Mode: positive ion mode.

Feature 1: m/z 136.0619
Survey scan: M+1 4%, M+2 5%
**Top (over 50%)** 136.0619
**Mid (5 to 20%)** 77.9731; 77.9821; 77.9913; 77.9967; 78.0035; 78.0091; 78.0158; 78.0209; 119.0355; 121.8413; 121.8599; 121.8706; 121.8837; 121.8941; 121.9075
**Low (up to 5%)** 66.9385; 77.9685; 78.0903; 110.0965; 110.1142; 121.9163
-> Losses from the precursor: NH3 to 119.0355. No confident formula. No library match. Elutes at 0.2 min.

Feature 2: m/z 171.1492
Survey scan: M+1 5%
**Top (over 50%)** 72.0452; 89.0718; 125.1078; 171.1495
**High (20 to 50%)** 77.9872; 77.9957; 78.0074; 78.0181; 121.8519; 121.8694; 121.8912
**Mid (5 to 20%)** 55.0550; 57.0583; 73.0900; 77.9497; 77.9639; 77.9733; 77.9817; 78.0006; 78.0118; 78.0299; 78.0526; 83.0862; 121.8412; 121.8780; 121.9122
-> Best ion formula, uncertain: C9H19N2O+. Elutes at 0.2 min.

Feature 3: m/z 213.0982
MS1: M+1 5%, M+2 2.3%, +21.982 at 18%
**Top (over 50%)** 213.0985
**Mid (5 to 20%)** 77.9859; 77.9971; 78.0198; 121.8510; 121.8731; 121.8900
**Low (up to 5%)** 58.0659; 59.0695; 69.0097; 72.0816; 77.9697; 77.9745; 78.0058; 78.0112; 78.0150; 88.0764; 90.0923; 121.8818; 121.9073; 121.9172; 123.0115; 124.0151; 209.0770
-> The ion is C7H18NO4S+. What was isolated is the M+1 isotope of that ion. Elutes at 0.4 min.

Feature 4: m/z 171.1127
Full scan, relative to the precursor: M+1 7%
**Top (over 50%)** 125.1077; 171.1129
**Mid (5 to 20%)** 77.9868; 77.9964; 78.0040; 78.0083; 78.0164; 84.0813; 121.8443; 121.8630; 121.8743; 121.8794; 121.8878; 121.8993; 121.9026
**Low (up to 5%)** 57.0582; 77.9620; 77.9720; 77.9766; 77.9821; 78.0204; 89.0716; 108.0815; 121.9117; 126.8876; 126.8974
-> Ion C8H15N2O2+, likely [M+H]+ of C8H14N2O2; structure open. Elutes at 1.5 min.

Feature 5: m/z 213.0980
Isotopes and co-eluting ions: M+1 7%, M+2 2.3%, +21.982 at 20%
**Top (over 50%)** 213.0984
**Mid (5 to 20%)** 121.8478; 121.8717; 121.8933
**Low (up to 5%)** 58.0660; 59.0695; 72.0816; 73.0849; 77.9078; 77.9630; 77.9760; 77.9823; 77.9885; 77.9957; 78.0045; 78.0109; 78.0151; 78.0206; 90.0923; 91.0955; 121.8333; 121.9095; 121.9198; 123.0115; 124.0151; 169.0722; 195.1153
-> The ion is C7H18NO4S+. What was isolated is the M+1 isotope of that ion. Elutes at 1.7 min.

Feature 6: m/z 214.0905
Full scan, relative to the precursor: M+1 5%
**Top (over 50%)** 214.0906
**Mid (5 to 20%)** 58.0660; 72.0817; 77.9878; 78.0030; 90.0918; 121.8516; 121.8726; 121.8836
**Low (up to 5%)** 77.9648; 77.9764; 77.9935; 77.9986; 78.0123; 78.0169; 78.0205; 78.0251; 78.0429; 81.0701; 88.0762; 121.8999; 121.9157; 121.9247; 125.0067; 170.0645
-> No confident formula. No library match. Elutes at 2.1 min.

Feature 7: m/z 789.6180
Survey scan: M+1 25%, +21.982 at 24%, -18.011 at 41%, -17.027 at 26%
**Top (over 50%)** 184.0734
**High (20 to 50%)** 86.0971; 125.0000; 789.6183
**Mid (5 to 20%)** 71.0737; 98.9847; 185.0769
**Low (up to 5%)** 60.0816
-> [M+H]+ of PC 36:1, C44H86NO8P. What was isolated is the M+1 isotope of that ion. Elutes at 2.3 min.

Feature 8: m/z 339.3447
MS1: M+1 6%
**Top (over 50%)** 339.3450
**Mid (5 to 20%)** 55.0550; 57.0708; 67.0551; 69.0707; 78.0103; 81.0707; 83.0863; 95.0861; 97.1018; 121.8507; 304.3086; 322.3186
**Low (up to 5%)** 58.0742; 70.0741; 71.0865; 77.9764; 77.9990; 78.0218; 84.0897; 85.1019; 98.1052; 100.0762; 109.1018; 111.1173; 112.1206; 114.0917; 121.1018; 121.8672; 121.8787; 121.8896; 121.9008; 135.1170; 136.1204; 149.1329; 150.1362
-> The ion is C22H44NO+. What was isolated is the M+1 isotope of that ion. Elutes at 2.3 min.

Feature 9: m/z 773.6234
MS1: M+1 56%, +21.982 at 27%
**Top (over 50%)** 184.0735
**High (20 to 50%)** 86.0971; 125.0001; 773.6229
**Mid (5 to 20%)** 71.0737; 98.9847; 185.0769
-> Probably PC O-36:2, C44H86NO7P, as [M+H]+. What was isolated is the M+1 isotope of that ion. Elutes at 2.4 min.

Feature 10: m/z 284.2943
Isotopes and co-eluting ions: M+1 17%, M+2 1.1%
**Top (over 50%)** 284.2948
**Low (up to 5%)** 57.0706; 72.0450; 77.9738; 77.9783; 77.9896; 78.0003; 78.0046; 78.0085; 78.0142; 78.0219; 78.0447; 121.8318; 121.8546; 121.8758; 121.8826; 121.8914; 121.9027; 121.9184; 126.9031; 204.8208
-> Best ion formula, uncertain: C18H38NO+. Elutes at 2.4 min.

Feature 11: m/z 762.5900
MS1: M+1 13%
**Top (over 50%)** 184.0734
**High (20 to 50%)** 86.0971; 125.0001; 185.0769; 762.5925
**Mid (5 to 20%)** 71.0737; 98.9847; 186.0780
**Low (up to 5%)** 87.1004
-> Ion C42H83NO8P+, likely [M+H]+ of C42H82NO8P; structure open. What was isolated is the M+2 isotope of that ion. Elutes at 2.4 min.

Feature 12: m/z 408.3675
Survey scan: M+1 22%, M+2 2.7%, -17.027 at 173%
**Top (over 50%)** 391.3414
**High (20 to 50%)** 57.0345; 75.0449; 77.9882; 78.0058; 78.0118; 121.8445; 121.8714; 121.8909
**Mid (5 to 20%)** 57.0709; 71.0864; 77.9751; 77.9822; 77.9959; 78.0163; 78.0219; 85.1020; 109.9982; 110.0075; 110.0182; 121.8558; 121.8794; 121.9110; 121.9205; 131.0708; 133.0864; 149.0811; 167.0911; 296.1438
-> No confident formula. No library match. Elutes at 2.4 min.

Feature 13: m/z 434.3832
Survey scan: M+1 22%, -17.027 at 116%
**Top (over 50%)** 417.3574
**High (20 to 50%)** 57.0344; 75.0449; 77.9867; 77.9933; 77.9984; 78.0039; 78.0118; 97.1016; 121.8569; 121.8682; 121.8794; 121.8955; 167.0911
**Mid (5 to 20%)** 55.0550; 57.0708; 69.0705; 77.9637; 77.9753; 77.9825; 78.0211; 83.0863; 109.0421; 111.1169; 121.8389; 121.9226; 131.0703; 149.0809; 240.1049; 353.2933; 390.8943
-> Best ion formula, uncertain: C24H52NO5+. Another ion of the same compound would help confirm this. Elutes at 2.4 min.

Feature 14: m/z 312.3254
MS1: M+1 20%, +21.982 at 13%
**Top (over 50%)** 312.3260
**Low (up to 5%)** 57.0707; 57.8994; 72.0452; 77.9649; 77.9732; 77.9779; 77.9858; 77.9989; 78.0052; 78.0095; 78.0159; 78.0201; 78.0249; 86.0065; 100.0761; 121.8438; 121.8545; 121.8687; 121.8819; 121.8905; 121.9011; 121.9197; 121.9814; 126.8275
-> Best ion formula, uncertain: C20H42NO+. This spectrum alone may not be enough to confirm it. Elutes at 2.4 min.

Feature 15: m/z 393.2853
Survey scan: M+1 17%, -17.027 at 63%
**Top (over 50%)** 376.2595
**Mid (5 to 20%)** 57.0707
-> The ion is C21H37N4O3+. Another ion of the same compound would help confirm this. Elutes at 2.5 min.

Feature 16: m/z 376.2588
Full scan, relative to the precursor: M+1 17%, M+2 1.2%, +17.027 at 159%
**Top (over 50%)** 376.2596 [precursor]
**Mid (5 to 20%)** 57.0708 [C4H9+]
**Low (up to 5%)** 77.9869; 77.9971 [C4NO+]; 78.0104; 121.8519; 121.8709; 121.8956; 124.0874 [C6H10N3+]; 125.0714 [C6H9N2O+]; 209.1288 [C11H17N2O2+ (loss of C10H17NO)]; 292.2019; 293.1859; 302.1866; 358.2492
-> [M+H]+ of C21H33N3O3, probably CC(C)(C)C(=O)Nc1cc(NC(=O)C(C)(C)C)cc(NC(=O)C(C)(C)C)c1. Class: Benzene and substituted derivatives. Elutes at 2.5 min.
Candidates for C21H33N3O3 [M+H]+, with the chance of each: CC(C)(C)C(=O)Nc1cc(NC(=O)C(C)(C)C)cc(NC(=O)C(C)(C)C)c1, p=72%; not listed, p=28%

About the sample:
Sample origin: Mus musculus
Instrument: Thermo Q Exactive HF hybrid Orbitrap
Treatment: DRP-104 (sirpiglenastat, DON pro-drug)
Material: cultured cells
Sample: chromatography: HILIC; SeQuant ZIC- pHILIC (150 x 2.1mm, 5um)
Study: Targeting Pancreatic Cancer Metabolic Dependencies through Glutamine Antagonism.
